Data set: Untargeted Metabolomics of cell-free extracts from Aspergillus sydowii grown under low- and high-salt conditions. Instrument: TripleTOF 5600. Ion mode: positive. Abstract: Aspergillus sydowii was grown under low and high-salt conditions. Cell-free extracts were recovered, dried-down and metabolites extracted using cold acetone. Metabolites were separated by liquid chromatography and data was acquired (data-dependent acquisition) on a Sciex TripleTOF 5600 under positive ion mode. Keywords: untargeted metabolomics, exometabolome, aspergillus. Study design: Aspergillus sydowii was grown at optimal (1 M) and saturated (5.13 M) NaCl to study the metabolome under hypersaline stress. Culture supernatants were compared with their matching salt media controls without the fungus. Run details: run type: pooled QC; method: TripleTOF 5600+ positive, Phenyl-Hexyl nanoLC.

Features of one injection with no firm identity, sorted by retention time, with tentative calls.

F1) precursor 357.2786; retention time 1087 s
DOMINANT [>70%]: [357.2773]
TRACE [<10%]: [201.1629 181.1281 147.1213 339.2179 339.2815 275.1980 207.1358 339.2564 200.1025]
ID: Best ion formula, uncertain: C24H37O2+. Another ion of the same compound would help confirm this.

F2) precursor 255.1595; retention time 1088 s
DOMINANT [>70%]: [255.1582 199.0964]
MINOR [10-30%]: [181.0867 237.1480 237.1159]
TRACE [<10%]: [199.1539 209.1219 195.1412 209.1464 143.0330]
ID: Losses from the precursor: C4H8 to 199.0964. Ranked ion formulas (unconfirmed): C14H23O4+ (score 0.92, explains 50%). Top candidate: [M+H]+ of C14H22O4. Assuming C14H23O4+: fragment formulas: 237.1480 C14H21O3+, 199.0964 C10H15O4+, 181.0867 C10H13O3+, 143.0330 C6H7O4+. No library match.

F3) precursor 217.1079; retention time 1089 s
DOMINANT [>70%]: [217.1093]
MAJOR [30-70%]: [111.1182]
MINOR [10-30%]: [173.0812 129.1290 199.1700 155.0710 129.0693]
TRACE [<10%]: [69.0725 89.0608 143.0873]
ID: Ranked ion formulas (unconfirmed): C10H17O5+ (score 0.56, explains 50%). Top candidate: [M+H]+ of C10H16O5. Assuming C10H17O5+: peaks explained: 173.0812 C8H13O4+, 155.0710 C8H11O3+, 129.1290 C8H17O+, 111.1182 C8H15+, 89.0608 C4H9O2+. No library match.

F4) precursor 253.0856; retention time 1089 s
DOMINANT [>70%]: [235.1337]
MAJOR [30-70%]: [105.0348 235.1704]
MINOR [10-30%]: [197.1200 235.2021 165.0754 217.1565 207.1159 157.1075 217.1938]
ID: No confident formula. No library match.

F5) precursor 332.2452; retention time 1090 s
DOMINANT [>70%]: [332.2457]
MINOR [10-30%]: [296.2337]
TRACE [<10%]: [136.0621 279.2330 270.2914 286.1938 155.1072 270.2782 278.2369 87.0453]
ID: Small ions: 87.0453 C4H7O2+. No confident formula. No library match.

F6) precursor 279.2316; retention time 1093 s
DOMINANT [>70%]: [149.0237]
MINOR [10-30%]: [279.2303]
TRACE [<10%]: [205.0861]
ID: Best ion formula, uncertain: C18H31O2+. Another ion of the same compound would help confirm this. Some main peaks are unassigned, so the spectrum may be mixed.

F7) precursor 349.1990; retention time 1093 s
DOMINANT [>70%]: [349.2027 [precursor]]
MAJOR [30-70%]: [285.1869 [C19H25O2+ (CH2O2 + H2O lost)] 331.1946 [C20H27O4+ (H2O lost)]]
MINOR [10-30%]: [303.2010 296.2299 313.1781 [C20H25O3+ (2 H2O lost)]]
TRACE [<10%]: [167.1073 [C10H15O2+] 287.1918 267.1741 [C19H23O+ (CH6O4 lost)] 261.1949]
ID: Likely formula C20H28O5 ([M+H]+, ion C20H29O5+).

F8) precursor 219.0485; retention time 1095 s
DOMINANT [>70%]: [219.0480 [precursor]]
MINOR [10-30%]: [141.0004 [C6H5O2S+ (piece *S(=O)(=O)c1ccccc1)] 217.1389]
TRACE [<10%]: [203.1415 77.0400 [C6H5+ phenyl] 131.9598 177.0967 117.0696 [C9H9+] 173.0144]
ID: [M+H]+ of C12H10O2S, probably Diphenylsulfone, O=S(=O)(c1ccccc1)c1ccccc1.
Structure candidates for C12H10O2S [M+H]+, most likely first: Diphenylsulfone, O=S(=O)(c1ccccc1)c1ccccc1 (0.89); 3,3-diphenyldioxathiirane, c1ccc(S2(c3ccccc3)OO2)cc1 (0.03); none of these (0.08)

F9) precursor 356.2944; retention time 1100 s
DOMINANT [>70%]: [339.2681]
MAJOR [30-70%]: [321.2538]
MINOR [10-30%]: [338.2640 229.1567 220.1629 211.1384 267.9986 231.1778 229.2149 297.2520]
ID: Losses from the precursor: NH3 to 339.2681. Ranked ion formulas (unconfirmed): C19H38N3O3+ (score 0.50, explains 58%). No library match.

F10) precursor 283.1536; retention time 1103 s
DOMINANT [>70%]: [251.1286 [C14H19O4+ (CH4O lost)]]
MAJOR [30-70%]: [283.1528 [precursor]]
MINOR [10-30%]: [233.1197 [C14H17O3+ (CH6O2 lost)] 205.1226 [C13H17O2+ (C2H6O3 lost)] 209.1171 [C12H17O3+ (C3H6O2 lost)]]
TRACE [<10%]: [265.1748 219.1510 127.0381 [C6H7O3+] 119.0507 [C8H7O+] 209.1104]
ID: Likely formula C15H22O5 ([M+H]+, ion C15H23O5+).

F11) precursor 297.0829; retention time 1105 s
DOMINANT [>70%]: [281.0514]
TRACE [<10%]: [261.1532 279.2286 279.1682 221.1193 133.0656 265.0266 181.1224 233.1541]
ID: Likely siloxane background ion.

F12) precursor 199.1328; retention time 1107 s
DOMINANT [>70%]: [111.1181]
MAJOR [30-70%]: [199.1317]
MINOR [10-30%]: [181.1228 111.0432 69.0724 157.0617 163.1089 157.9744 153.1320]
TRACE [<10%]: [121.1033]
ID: Losses from the precursor: H2O to 181.1228. Ranked ion formulas (unconfirmed): C11H19O3+ (score 0.85, explains 38%). Assuming C11H19O3+: fragments: 181.1228 C11H17O2+, 111.1181 C8H15+, 111.0432 C6H7O2+. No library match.

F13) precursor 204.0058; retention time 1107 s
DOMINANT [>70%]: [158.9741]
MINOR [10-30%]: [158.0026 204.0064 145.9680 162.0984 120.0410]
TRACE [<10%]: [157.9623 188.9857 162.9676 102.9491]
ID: Likely inorganic or metal-containing ion.

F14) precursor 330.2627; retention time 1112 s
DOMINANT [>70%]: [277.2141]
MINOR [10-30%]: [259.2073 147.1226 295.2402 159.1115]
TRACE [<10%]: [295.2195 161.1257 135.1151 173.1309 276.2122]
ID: Best ion formula, uncertain: C18H36NO4+.

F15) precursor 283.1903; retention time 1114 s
DOMINANT [>70%]: [265.1797 [C16H25O3+ (H2O lost)]]
MINOR [10-30%]: [209.1195 [C12H17O3+ (C4H10O lost)] 237.1870 [C15H25O2+ (CH2O2 lost)]]
TRACE [<10%]: [197.1200 241.8885 219.1787 265.1013 265.2182 219.1606 [C11H23O4+ (C5H4 lost)] 247.1831]
ID: Likely formula C16H26O4 ([M+H]+, ion C16H27O4+).

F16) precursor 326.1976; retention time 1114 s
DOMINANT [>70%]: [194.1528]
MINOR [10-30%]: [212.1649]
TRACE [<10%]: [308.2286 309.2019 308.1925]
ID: Ranked ion formulas (unconfirmed): C17H28NO5+ (score 0.25, explains 46%). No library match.

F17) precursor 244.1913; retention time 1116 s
DOMINANT [>70%]: [226.1808 [C13H24NO2+ (H2O lost)] 244.1873]
MAJOR [30-70%]: [90.0564 [C3H8NO2+] 208.1726]
MINOR [10-30%]: [135.1175 [C10H15+] 198.1345 191.1817 155.1448 [C10H19O+ (C3H7NO2 lost)] 227.1601 197.9349]
ID: Likely formula C13H25NO3 ([M+H]+, ion C13H26NO3+).

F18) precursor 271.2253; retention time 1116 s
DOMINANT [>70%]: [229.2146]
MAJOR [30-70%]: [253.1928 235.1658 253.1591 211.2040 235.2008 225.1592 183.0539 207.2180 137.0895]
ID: Best ion formula, uncertain: C16H31O3+. A better scan would help confirm this.

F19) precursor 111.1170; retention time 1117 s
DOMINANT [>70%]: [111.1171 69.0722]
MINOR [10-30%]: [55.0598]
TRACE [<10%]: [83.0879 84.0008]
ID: Best ion formula, uncertain: C8H15+. A better scan would help confirm this.

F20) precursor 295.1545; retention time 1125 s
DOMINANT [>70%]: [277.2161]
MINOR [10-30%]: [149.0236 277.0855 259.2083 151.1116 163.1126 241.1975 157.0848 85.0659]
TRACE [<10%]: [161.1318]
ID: Losses from the precursor: C5H8O4 to 163.1126. No confident formula. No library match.

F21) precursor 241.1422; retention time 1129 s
DOMINANT [>70%]: [181.1225 [C11H17O2+ (C2H4O2 lost)]]
MAJOR [30-70%]: [155.0726]
MINOR [10-30%]: [87.0818 [C5H11O+] 153.1277 [C10H17O+ (C3H4O3 lost)] 191.1790 157.0606 199.0740 223.1709]
TRACE [<10%]: [185.0804 [C9H13O4+ (C4H8 lost)] 223.0910]
ID: Best ion formula, uncertain: C13H21O4+. A better scan would help confirm this.
Structure candidates for C13H20O4 [M+H]+, most likely first: 3,3-dimethyl-1,5-dioxacyclotridec-9-ene-6,13-dione, CC1(C)COC(=O)CCC=CCCC(=O)OC1 (0.07); 5,5-dimethyl-3,7-dioxabicyclo[7.2.2]tridecane-2,8-dione, CC1(C)COC(=O)C2CCC(CC2)C(=O)OC1 (0.03); none of these (0.90)

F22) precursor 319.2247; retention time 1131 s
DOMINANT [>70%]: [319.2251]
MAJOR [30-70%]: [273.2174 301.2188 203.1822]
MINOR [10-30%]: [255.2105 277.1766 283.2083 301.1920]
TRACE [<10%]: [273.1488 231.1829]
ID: Best ion formula, uncertain: C20H31O3+.

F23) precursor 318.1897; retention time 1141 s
DOMINANT [>70%]: [113.0603 [C6H9O2+]]
MINOR [10-30%]: [300.1980 181.1245 [C11H17O2+] 272.2086 301.1627 [C15H25O6+ (NH3 lost)] 241.1509]
TRACE [<10%]: [171.1030 [C9H15O3+] 300.3100 163.0666 254.1976]
ID: Likely formula C15H24O6 ([M+NH4]+, ion C15H28NO6+). A better scan would help confirm this.

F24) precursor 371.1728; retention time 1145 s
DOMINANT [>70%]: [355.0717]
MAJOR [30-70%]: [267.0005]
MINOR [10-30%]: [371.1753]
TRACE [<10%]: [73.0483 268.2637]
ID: Likely siloxane background ion.

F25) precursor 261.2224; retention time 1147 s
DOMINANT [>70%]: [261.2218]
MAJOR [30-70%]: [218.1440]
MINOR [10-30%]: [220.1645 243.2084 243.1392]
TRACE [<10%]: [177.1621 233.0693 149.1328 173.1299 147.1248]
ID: No confident formula. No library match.

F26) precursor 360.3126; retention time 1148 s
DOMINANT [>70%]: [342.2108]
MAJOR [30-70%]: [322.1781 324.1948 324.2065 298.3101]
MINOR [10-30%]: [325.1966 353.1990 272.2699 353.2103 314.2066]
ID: No confident formula. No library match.

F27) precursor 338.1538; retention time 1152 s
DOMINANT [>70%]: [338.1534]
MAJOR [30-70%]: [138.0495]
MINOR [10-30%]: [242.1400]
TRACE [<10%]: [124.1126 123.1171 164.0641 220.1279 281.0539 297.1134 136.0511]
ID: Small ions: 124.1126 C8H14N+. Ranked ion formulas (unconfirmed): C16H24N3O3S+ (score 0.23, explains 75%). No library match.

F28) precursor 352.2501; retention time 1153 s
DOMINANT [>70%]: [201.1633 [C15H21+] 335.2194]
MAJOR [30-70%]: [271.2069 [C19H27O+ (CH7NO3 lost)] 317.2138 [C20H29O3+ (H2O + NH3 lost)]]
MINOR [10-30%]: [247.1702 [C16H23O2+] 311.1282 334.1988 253.1974 [C19H25+ (CH9NO4 lost)] 299.2090 299.1883]
ID: Best ion formula, uncertain: C20H34NO4+.

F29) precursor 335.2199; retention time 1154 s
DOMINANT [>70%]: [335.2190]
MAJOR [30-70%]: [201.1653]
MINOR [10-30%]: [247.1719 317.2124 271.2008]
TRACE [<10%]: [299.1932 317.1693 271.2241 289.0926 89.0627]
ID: Losses from the precursor: H2O to 317.2124. Ranked ion formulas (unconfirmed): C18H32NaO4+ (score 0.09, explains 51%). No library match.

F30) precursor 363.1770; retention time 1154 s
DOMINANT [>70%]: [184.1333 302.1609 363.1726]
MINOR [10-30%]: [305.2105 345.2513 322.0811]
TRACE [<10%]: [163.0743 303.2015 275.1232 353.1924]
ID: Best ion formula, uncertain: C18H28NaO6+. Another ion of the same compound would help confirm this.

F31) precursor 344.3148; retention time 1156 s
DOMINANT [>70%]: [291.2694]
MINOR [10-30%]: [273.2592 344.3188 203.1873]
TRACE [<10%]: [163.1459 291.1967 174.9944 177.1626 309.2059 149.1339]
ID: Ranked ion formulas (unconfirmed): C20H42NO3+ (score 0.49, explains 43%). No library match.

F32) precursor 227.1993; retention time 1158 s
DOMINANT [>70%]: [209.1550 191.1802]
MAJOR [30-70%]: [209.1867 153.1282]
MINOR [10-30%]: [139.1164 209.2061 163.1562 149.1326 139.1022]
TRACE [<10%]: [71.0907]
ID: Losses from the precursor: 2 H2O to 191.1802. No confident formula. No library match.

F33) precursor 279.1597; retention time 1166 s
DOMINANT [>70%]: [149.0236 [C8H5O3+]]
TRACE [<10%]: [205.0860 [C12H13O3+ (C4H10O lost)] 261.2253]
ID: [M+H]+ of C16H22O4; a weak lead is Dibutyl phthalate, CCCCOC(=O)c1ccccc1C(=O)OCCCC or something close to it. Likely class: Benzene and substituted derivatives. A better scan would help confirm this.
Structure candidates for C16H22O4 [M+H]+, most likely first: Dibutyl phthalate, CCCCOC(=O)c1ccccc1C(=O)OCCCC (0.48); Butyl isobutyl phthalate, CCCCOC(=O)c1ccccc1C(=O)OCC(C)C (0.09); Octyl hydrogen phthalate, CCCCCCCCOC(=O)c1ccccc1C(=O)O (0.05); 2-O-butan-2-yl 1-O-butyl benzene-1,2-dicarboxylate, CCCCOC(=O)c1ccccc1C(=O)OC(C)CC (0.03); Diisobutyl phthalate, CC(C)COC(=O)c1ccccc1C(=O)OCC(C)C (0.03); none of these (0.32)

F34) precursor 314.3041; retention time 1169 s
DOMINANT [>70%]: [296.2962 [C19H38NO+ (H2O lost)] 314.3047 [precursor]]
MINOR [10-30%]: [225.1146]
TRACE [<10%]: [296.2418]
ID: Best ion formula, uncertain: C19H40NO2+. A better scan would help confirm this.
